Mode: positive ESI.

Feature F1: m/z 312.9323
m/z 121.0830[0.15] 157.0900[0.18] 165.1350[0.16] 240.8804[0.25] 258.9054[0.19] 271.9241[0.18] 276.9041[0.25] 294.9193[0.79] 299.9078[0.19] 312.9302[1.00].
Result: Likely inorganic or metal-containing ion. A better scan would help confirm this. Estimated probability 0.51. Elutes at 1.5 min.

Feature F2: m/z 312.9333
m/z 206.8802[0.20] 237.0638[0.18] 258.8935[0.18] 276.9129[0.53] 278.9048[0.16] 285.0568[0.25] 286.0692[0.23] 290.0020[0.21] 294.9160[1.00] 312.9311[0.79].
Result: Likely inorganic or metal-containing ion. A better scan would help confirm this. Estimated probability 0.50. Elutes at 1.5 min.

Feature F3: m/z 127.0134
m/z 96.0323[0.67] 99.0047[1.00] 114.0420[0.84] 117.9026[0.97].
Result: Likely inorganic or metal-containing ion. A better scan would help confirm this. Estimated probability 0.74. Elutes at 1.6 min.

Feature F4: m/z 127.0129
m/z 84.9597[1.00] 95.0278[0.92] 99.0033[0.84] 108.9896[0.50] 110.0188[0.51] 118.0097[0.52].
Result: Likely inorganic or metal-containing ion. A better scan would help confirm this. Estimated probability 0.61. Elutes at 1.6 min.

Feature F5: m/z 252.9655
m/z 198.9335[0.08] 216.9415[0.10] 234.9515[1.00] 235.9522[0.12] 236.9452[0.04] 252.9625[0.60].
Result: Likely inorganic or metal-containing ion. Estimated probability 0.80. Elutes at 1.5 min.

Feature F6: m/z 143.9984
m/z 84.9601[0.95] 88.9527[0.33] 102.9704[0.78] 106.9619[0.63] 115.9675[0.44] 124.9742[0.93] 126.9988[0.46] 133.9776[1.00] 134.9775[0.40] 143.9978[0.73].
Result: Likely inorganic or metal-containing ion. Estimated probability 0.80. Elutes at 1.5 min.

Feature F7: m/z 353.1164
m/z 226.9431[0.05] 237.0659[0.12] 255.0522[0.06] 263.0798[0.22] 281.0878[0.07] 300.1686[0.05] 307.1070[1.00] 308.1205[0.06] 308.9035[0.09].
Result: Ion formula probably C19H17N2O5+. A better scan would help confirm this. Estimated probability 0.70. Elutes at 1.5 min.
Annotated peaks: 307.1070 C18H15N2O3+ (loss of CH2O2) | 263.0798 C16H11N2O2+ (loss of C3H6O3) | 237.0659 C14H9N2O2+ (loss of C5H8O3)

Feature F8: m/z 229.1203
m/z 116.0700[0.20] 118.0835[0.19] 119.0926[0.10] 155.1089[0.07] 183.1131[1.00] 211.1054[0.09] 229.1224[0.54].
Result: Mass differences fit CH2O2 to 183.1131. Low-mass fragments fit 116.0700 C5H10NO2+. Formula candidates: C10H17N2O4+ (score 0.27, explains 64%). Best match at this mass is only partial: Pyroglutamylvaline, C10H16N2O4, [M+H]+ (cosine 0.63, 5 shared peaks). Elutes at 1.5 min.

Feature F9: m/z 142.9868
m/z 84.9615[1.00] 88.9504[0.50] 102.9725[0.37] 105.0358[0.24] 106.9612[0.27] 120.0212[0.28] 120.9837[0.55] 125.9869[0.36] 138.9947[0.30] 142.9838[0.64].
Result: Likely inorganic or metal-containing ion. Estimated probability 0.80. Elutes at 1.6 min.

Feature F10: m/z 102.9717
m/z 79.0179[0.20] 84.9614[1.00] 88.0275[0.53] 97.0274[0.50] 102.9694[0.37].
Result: Likely inorganic or metal-containing ion. A better scan would help confirm this. Estimated probability 0.77. Elutes at 1.6 min.

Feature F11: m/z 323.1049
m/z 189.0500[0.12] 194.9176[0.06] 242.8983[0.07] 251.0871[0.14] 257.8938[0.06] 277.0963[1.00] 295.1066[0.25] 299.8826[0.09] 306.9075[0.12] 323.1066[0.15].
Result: Ion formula probably C18H15N2O4+. A better scan would help confirm this. Estimated probability 0.72. Elutes at 1.6 min.
Ranked candidates for C18H14N2O4 [M+H]+: CC(C(=O)O)N1C(=O)c2ccccc2N2C(=O)c3ccccc3C21 (in silico): 12% | not listed: 88%
Annotated peaks: 323.1066 C18H15N2O4+ precursor | 295.1066 C17H15N2O3+ (loss of CO) | 277.0963 C17H13N2O2+ (loss of CH2O2)

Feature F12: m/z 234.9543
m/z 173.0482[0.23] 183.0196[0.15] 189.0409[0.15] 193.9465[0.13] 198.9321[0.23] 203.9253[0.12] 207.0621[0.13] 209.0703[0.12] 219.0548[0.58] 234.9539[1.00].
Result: Likely inorganic or metal-containing ion. A better scan would help confirm this. Estimated probability 0.62. Elutes at 1.4 min.

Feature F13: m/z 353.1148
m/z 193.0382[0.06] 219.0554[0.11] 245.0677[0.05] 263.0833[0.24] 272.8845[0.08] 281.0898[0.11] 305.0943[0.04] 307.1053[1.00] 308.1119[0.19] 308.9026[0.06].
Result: Ion formula probably C19H17N2O5+. A better scan would help confirm this. Estimated probability 0.71. Elutes at 1.5 min.
Annotated peaks: 307.1053 C18H15N2O3+ (loss of CH2O2) | 305.0943 C18H13N2O3+ (loss of CH4O2) | 281.0898 C16H13N2O3+ (loss of C3H4O2) | 263.0833 C16H11N2O2+ (loss of C3H6O3)

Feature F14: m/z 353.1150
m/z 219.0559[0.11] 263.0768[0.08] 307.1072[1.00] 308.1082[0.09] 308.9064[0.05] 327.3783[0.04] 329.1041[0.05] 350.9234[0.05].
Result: Ion formula probably C19H17N2O5+. A better scan would help confirm this. Estimated probability 0.66. Elutes at 1.5 min.
Annotated peaks: 307.1072 C18H15N2O3+ (loss of CH2O2)

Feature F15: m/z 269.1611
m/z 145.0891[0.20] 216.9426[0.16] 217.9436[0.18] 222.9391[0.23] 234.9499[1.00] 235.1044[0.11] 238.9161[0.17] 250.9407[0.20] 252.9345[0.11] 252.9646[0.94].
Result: Ion formula probably C11H25O7+. A better scan would help confirm this. Much of the strong signal is not assigned to this ion. Elutes at 1.6 min.

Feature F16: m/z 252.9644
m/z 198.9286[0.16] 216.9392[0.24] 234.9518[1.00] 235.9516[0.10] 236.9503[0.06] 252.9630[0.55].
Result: Likely inorganic or metal-containing ion. Estimated probability 0.80. Elutes at 1.5 min.

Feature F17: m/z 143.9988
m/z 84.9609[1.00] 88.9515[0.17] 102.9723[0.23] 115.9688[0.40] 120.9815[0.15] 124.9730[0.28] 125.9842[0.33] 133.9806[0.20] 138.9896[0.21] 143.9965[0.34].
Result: Likely inorganic or metal-containing ion. Estimated probability 0.80. Elutes at 1.3 min.

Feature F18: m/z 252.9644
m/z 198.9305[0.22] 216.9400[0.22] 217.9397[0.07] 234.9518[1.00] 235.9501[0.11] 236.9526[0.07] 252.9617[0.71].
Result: Likely inorganic or metal-containing ion. Estimated probability 0.80. Elutes at 1.5 min.

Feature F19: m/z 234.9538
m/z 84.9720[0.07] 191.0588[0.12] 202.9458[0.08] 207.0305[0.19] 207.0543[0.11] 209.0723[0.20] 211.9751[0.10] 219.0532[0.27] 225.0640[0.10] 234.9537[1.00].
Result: Likely inorganic or metal-containing ion. A better scan would help confirm this. Estimated probability 0.70. Elutes at 1.5 min.

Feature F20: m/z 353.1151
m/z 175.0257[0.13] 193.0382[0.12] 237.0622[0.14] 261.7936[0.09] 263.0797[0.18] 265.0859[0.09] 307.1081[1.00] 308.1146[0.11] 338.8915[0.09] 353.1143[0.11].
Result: Ion formula probably C19H17N2O5+. A better scan would help confirm this. Estimated probability 0.74. Elutes at 1.4 min.
Annotated peaks: 353.1143 C19H17N2O5+ precursor | 307.1081 C18H15N2O3+ (loss of CH2O2) | 265.0859 C17H13O3+ (loss of C2H4N2O2) | 263.0797 C16H11N2O2+ (loss of C3H6O3)

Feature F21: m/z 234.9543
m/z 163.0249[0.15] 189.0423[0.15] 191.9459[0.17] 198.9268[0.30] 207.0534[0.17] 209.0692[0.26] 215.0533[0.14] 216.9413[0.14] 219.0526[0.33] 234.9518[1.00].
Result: Likely inorganic or metal-containing ion. A better scan would help confirm this. Estimated probability 0.70. Elutes at 1.5 min.

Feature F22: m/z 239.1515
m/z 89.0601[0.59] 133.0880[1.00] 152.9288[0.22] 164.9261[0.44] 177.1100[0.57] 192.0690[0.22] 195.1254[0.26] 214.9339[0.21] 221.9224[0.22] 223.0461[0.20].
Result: Ion formula probably C10H23O6+. A better scan would help confirm this. Much of the strong signal is not assigned to this ion. Elutes at 1.5 min.

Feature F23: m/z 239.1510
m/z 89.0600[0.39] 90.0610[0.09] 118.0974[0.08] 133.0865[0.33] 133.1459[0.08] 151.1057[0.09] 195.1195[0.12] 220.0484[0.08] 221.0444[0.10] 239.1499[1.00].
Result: Ion formula C10H23O6+; adduct and structure open. A better scan would help confirm this. Elutes at 1.6 min.

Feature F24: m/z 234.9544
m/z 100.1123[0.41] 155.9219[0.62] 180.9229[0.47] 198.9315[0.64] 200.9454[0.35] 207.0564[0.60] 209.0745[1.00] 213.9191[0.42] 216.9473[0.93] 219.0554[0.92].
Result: Mass differences fit 2 H2O to 198.9315, 3 H2O to 180.9229. No formula scored well. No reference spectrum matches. Elutes at 1.6 min.

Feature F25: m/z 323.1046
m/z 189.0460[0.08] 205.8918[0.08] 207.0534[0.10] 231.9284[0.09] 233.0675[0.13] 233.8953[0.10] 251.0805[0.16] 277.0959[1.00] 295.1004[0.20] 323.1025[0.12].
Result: Ion formula probably C18H15N2O4+. A better scan would help confirm this. Estimated probability 0.73. Elutes at 1.5 min.
Annotated peaks: 323.1025 C18H15N2O4+ precursor | 277.0959 C17H13N2O2+ (loss of CH2O2) | 251.0805 C15H11N2O2+ (loss of C3H4O2)

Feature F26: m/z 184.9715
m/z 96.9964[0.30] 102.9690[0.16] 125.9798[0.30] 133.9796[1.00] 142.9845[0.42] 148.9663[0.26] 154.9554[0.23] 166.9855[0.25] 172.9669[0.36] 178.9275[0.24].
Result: Likely inorganic or metal-containing ion. A better scan would help confirm this. Estimated probability 0.71. Elutes at 1.3 min.

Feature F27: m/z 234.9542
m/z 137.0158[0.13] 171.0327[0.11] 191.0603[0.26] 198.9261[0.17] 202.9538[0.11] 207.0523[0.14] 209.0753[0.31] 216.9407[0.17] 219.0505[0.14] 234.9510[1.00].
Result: Likely inorganic or metal-containing ion. A better scan would help confirm this. Estimated probability 0.71. Elutes at 1.4 min.

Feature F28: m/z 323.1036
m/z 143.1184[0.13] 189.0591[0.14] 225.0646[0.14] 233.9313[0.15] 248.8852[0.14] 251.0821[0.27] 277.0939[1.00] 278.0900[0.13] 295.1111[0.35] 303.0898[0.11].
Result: Ion formula probably C18H15N2O4+. A better scan would help confirm this. Elutes at 1.5 min.

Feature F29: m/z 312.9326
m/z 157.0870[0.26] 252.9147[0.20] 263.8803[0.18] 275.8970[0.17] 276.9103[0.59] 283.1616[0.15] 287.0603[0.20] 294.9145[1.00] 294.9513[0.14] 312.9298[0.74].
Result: Likely inorganic or metal-containing ion. A better scan would help confirm this. Estimated probability 0.66. Elutes at 1.6 min.

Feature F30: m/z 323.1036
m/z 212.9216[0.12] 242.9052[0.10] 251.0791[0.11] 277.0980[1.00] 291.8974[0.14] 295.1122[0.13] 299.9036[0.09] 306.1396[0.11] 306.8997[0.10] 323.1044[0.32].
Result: Ion formula probably C18H15N2O4+. A better scan would help confirm this. Estimated probability 0.72. Elutes at 1.5 min.
Ranked candidates for C18H14N2O4 [M+H]+: CC(C(=O)O)N1C(=O)c2ccccc2N2C(=O)c3ccccc3C21 (in silico): 12% | not listed: 88%
Annotated peaks: 323.1044 C18H15N2O4+ precursor | 277.0980 C17H13N2O2+ (loss of CH2O2) | 251.0791 C15H11N2O2+ (loss of C3H4O2)

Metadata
Organism or sample type: Homo sapiens
Acquired on: maXis
Preparation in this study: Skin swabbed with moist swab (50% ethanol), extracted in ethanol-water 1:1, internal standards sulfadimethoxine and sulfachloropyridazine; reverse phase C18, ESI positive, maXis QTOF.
Method: C18 reverse phase, ESI positive, maXis
Material: facial skin swab
Extract: ethanol-water 1:1
Clinical group: healthy
Data set: Shiseido skin samples
Accession: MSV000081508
